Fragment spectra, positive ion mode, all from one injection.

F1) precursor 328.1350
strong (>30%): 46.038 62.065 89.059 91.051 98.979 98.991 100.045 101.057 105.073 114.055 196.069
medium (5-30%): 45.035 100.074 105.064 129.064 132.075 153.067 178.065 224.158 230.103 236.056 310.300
Low-mass fragments fit 114.055 C5H8NO2+, 89.059 C4H9O2+. Commonly read as 89.059 (polyethylene glycol unit), though other structures fit. The spectrum may be mixed. Elutes at 1.8 min.

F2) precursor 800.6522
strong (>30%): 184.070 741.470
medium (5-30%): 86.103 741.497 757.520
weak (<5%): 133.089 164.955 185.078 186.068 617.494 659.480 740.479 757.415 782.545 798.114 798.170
Best ion formula, uncertain: C46H91NO7P+. Elutes at 1.8 min.

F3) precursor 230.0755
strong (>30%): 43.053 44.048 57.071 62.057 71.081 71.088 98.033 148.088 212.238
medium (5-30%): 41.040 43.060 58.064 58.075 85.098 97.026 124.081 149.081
Mass differences fit C5H8O4 to 98.033. Low-mass fragments fit 58.064 C3H8N+, 43.053 C3H7+. The spectrum may be mixed. Elutes at 1.9 min.

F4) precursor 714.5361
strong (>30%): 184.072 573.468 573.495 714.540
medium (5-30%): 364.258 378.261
Ranked ion formulas (unconfirmed): C40H77NO7P+ 0.12. The spectrum may be mixed. Elutes at 1.9 min.

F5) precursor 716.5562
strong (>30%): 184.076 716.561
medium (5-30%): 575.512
Likely formula C40H78NO7P ([M+H]+, ion C40H79NO7P+). Class: Glycerophospholipids. Confidence 0.81. Elutes at 2.0 min.
Peaks: 184.076: C12H10NO+ | 575.512: C34H72O4P+ (C6H7NO3 lost) | 716.561: C40H79NO7P+ precursor

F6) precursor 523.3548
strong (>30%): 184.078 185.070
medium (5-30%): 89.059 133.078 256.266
Best ion formula, uncertain: C26H53NO7P+. What was isolated is the M+1 isotope of that ion. The spectrum may be mixed. Elutes at 2.0 min.

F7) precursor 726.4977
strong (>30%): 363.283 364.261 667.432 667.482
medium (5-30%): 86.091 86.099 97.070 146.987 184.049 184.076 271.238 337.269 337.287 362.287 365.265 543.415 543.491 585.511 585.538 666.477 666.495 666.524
Best ion formula, uncertain: C38H74NNaO8P+. This ion alone may not settle the call. Confidence 0.57. The spectrum may be mixed. Elutes at 2.1 min.
Peaks: 184.076: C12H10NO+ | 337.269: C19H38NaO3+ | 362.287: C19H40NO5+ | 543.491: C33H68O3P+ (C5H6NNaO5 lost) | 585.538: C36H74O3P+ (C2NNaO5 lost) | 666.477: C36H70NNaO6P+ (C2H4O2 lost) | 667.432: C35H65NaO8P+ (C3H9N lost)

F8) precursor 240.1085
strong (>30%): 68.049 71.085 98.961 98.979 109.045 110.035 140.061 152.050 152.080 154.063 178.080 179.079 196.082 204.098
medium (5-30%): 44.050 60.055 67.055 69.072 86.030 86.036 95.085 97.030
Low-mass fragments fit 95.085 C7H11+, 71.085 C5H11+, 68.049 C4H6N+, 44.050 C2H6N+. The spectrum may be mixed. Elutes at 2.1 min.

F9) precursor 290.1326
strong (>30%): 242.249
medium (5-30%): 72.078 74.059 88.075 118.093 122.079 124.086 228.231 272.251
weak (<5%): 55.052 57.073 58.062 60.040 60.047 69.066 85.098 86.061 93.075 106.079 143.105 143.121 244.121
Low-mass fragments fit 88.075 C4H10NO+, 74.059 C3H8NO+. The spectrum may be mixed. Elutes at 2.1 min.

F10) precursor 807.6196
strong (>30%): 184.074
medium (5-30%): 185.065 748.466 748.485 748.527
Probably PS O-37:1, C43H84NO9P, as [M+NH4]+. Confidence 0.72. Elutes at 2.2 min.

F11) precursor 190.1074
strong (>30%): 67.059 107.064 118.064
Best ion formula, uncertain: C8H16NO4+. This ion alone may not settle the call. Much of the strong signal is not assigned to this ion. Elutes at 2.2 min.

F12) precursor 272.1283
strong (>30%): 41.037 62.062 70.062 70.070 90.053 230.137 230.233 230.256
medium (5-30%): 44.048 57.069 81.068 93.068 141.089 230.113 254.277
Low-mass fragments fit 57.069 C4H9+, 41.037 C3H5+. The spectrum may be mixed. Elutes at 2.2 min.

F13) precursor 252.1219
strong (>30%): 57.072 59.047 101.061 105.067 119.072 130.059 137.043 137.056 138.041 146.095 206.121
Best ion formula, uncertain: C13H18NO4+. The call may need more than this one scan. Much of the strong signal is not assigned to this ion. The spectrum may be mixed. Elutes at 2.2 min.

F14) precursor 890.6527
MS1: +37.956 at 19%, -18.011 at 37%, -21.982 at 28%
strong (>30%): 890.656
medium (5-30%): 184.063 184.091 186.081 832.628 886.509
Best ion formula, uncertain: C52H91NO8P+. What was isolated is the M+2 isotope of that ion. Elutes at 2.3 min.

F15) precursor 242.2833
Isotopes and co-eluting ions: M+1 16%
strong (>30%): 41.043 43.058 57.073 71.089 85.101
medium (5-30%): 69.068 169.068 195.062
The ion is C16H36N+. A better scan would help confirm this. Much of the strong signal is not assigned to this ion. Elutes at 2.3 min.

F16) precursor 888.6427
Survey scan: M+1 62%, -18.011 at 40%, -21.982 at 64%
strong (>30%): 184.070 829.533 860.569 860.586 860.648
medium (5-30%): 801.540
Best ion formula, uncertain: C52H91NO8P+. Elutes at 2.3 min.

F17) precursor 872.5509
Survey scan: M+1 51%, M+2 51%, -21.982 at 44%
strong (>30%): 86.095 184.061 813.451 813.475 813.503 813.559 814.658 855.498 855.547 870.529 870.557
Best ion formula, uncertain: C48H84KNO8P+. This ion alone may not settle the call. Elutes at 2.3 min.

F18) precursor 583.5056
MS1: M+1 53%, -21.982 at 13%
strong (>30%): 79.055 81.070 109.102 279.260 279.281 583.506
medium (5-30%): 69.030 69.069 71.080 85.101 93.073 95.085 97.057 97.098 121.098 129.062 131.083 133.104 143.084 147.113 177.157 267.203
Low-mass fragments fit 109.102 C8H13+, 95.085 C7H11+, 85.101 C6H13+, 81.070 C6H9+, 79.055 C6H7+, 69.069 C5H9+. Elutes at 2.4 min.

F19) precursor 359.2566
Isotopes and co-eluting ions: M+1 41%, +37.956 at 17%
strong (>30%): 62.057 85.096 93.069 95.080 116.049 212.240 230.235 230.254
The ion is C23H35O3+. May be an in-source fragment. Much of the strong signal is not assigned to this ion. Elutes at 2.4 min.

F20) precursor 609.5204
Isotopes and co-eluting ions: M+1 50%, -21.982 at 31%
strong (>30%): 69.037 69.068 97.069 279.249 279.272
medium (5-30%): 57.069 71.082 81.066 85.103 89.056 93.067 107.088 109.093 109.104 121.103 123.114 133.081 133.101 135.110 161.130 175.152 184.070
Low-mass fragments fit 133.101 C10H13+, 69.068 C5H9+, 57.069 C4H9+. Elutes at 2.4 min.

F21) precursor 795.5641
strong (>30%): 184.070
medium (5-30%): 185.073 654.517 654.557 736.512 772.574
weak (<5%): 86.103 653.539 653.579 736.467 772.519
Best ion formula, uncertain: C44H80N2O8P+. Elutes at 2.4 min.

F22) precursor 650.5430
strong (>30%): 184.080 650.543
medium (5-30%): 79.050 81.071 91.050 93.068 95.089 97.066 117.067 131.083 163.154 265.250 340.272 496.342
Low-mass fragments fit 163.154 C6H19N4O+, 97.066 C6H9O+, 81.071 C6H9+. Elutes at 2.4 min.

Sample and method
Source: Homo sapiens
Acquired on: ABI Sciex 6600 TripleTOF
Study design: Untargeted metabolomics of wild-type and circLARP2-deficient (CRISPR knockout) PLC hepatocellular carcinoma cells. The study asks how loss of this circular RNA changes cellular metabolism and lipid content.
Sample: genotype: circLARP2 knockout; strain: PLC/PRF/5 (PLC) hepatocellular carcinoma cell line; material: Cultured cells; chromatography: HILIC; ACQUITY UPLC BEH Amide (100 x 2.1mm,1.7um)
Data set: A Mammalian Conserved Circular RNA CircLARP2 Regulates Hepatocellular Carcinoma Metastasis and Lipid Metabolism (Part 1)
